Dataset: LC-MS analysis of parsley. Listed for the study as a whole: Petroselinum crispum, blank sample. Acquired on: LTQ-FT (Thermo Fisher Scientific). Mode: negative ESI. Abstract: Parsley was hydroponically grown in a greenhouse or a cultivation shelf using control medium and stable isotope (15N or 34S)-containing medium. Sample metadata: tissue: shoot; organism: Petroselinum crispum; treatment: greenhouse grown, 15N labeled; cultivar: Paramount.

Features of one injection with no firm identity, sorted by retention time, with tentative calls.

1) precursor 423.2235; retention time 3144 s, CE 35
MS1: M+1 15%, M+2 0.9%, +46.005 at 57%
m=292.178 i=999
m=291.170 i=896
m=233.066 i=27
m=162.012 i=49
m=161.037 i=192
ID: The ion is C19H35O10-. A better scan would help confirm this. Much of the strong signal is not assigned to this ion.

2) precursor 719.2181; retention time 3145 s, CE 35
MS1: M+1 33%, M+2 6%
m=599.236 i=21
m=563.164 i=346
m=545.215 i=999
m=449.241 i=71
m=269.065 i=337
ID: Tentative formulas, best first: C38H41O10P2- (score 0.44, explains 100%).

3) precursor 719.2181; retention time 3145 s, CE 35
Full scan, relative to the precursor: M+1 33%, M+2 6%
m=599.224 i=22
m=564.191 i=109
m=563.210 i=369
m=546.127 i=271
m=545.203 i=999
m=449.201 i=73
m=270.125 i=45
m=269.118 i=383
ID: Tentative formulas, best first: C28H40N4O16P- (score 0.08, explains 97%).

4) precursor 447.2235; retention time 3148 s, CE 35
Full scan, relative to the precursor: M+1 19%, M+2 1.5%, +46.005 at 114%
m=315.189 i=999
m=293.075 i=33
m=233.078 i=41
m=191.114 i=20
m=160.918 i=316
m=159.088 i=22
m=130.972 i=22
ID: Best ion formula, uncertain: C21H35O10-. Another ion of the same compound would help confirm this. Much of the strong signal is not assigned to this ion.

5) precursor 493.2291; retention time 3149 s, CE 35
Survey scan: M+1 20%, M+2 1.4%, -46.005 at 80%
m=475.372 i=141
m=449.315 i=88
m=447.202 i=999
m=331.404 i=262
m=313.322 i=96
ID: Best ion formula, uncertain: C22H37O12-. A better scan would help confirm this. Much of the strong signal is not assigned to this ion.

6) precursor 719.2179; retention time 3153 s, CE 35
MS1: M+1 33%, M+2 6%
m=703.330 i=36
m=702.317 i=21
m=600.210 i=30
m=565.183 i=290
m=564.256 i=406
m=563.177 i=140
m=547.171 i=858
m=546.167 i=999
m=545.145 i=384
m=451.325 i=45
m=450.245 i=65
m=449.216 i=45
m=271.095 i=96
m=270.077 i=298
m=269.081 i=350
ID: Tentative formulas, best first: C28H40N4O16P- (score 0.09, explains 89%).

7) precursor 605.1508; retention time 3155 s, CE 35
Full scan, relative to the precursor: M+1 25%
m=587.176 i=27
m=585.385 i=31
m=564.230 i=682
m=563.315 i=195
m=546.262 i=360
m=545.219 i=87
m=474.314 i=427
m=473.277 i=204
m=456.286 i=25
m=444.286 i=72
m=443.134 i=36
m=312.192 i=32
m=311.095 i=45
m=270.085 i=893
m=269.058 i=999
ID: Best ion formula, uncertain: C28H29O15-. A better scan would help confirm this. Much of the strong signal is not assigned to this ion.

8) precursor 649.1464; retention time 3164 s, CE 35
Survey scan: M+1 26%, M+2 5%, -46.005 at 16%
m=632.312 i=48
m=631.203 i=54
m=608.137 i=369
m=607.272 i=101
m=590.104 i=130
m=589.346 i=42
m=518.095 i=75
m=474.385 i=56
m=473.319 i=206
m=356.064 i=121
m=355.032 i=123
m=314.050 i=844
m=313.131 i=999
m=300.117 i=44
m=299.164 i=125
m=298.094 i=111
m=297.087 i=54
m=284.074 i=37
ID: Not annotated.

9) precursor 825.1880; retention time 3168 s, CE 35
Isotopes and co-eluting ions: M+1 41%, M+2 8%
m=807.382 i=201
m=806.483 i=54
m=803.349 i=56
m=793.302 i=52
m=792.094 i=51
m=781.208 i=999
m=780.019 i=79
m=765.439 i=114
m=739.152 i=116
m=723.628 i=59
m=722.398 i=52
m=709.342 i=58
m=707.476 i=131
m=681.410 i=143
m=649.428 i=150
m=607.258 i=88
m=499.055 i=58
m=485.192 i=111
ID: Best ion formula, uncertain: C39H37O20-.

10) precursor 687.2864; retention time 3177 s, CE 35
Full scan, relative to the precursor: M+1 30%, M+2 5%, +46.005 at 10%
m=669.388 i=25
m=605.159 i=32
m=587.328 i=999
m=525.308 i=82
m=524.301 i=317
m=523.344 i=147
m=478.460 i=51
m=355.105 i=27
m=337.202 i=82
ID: Tentative formulas, best first: C27H52N4O10PS2- (score 0.24, explains 75%).

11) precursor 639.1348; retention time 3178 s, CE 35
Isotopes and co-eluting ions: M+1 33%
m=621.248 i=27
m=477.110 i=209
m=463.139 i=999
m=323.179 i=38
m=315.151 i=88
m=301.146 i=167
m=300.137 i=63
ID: Tentative formulas, best first: C24H32O18P- (score 0.31, explains 90%).

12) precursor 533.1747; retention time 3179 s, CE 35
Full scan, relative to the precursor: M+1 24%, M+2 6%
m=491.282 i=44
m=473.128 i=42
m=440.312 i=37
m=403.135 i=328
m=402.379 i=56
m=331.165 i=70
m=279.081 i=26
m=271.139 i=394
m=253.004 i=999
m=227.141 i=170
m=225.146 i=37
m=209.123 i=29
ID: Tentative formulas, best first: C18H34N2O14P- (score 0.18, explains 73%).

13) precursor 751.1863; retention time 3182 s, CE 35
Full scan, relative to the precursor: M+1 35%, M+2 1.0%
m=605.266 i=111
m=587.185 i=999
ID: The ion is C37H35O17-. A better scan would help confirm this. Much of the strong signal is not assigned to this ion.

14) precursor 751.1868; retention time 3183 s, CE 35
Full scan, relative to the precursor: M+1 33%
m=605.284 i=107
m=587.192 i=999 [C33H31O10-]
ID: The ion is C37H35O17-. A better scan would help confirm this. Estimated probability 0.92.

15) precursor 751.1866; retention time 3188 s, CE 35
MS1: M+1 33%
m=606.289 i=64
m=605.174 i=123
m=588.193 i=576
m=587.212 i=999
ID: The ion is C37H35O17-. A better scan would help confirm this. Much of the strong signal is not assigned to this ion.

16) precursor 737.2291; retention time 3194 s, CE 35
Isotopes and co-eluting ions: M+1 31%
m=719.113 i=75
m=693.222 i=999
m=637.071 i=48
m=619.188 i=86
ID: Tentative formulas, best first: C42H36F3N2O5S- (score 0.11, explains 64%).

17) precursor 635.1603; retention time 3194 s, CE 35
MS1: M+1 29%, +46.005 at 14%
m=618.314 i=216
m=617.196 i=106
m=594.277 i=178
m=593.160 i=75
m=592.223 i=45
m=576.278 i=115
m=575.415 i=60
m=574.214 i=23
m=503.220 i=35
m=491.265 i=27
m=474.247 i=27
m=428.220 i=21
m=342.124 i=34
m=341.035 i=51 [C10H13O13-]
m=300.101 i=740 [C17H16O5-•]
m=299.151 i=999 [C15H23O6-]
m=285.173 i=160
m=284.064 i=223
ID: Best ion formula, uncertain: C29H31O16-. Estimated probability 0.57.

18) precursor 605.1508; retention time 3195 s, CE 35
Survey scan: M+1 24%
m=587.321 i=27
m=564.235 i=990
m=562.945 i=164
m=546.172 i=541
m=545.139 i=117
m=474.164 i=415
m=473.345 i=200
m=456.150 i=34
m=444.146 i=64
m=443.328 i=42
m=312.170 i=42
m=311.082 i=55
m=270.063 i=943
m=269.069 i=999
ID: Best ion formula, uncertain: C28H29O15-. A better scan would help confirm this. Much of the strong signal is not assigned to this ion.

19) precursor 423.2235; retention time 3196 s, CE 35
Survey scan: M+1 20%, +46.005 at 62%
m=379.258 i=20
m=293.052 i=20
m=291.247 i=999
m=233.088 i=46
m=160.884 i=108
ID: Best ion formula, uncertain: C19H35O10-. A better scan would help confirm this. Much of the strong signal is not assigned to this ion.

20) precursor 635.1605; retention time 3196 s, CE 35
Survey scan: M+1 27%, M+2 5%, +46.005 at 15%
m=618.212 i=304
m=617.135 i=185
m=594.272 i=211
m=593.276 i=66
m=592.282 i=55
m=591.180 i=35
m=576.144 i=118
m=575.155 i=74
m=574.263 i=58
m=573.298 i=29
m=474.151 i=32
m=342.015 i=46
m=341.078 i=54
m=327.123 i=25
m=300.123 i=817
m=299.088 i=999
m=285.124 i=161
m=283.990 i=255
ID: Best ion formula, uncertain: C29H31O16-.

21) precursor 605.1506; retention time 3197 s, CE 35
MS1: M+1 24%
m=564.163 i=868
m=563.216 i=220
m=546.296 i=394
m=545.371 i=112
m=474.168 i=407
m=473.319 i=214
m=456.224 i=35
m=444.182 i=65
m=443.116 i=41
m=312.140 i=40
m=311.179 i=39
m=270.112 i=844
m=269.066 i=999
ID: Best ion formula, uncertain: C28H29O15-. A better scan would help confirm this. Much of the strong signal is not assigned to this ion.

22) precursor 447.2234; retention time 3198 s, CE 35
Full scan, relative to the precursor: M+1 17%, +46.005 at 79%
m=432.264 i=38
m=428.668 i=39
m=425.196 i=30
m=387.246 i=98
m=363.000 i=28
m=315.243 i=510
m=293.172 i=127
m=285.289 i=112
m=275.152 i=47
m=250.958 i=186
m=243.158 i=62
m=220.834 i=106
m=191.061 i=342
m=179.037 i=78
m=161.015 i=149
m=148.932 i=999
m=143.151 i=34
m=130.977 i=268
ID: Best ion formula, uncertain: C21H35O10-. A better scan would help confirm this. Much of the strong signal is not assigned to this ion.

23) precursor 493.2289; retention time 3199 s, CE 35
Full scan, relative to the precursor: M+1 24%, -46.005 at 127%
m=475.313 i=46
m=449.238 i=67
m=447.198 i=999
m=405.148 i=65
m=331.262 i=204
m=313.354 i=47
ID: Best ion formula, uncertain: C22H37O12-. Another ion of the same compound would help confirm this. Much of the strong signal is not assigned to this ion.

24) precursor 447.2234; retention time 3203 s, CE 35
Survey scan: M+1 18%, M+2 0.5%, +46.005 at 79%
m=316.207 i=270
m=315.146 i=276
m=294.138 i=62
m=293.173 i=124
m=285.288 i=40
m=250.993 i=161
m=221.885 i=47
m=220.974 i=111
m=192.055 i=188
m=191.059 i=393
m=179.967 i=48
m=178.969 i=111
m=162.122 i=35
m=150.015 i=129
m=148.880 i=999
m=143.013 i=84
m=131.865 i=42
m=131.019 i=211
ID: Best ion formula, uncertain: C21H35O10-. A better scan would help confirm this. Much of the strong signal is not assigned to this ion.

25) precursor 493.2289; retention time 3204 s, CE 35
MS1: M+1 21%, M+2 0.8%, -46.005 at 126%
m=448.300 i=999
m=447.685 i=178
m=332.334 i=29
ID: Best ion formula, uncertain: C22H37O12-. Another ion of the same compound would help confirm this. Much of the strong signal is not assigned to this ion.
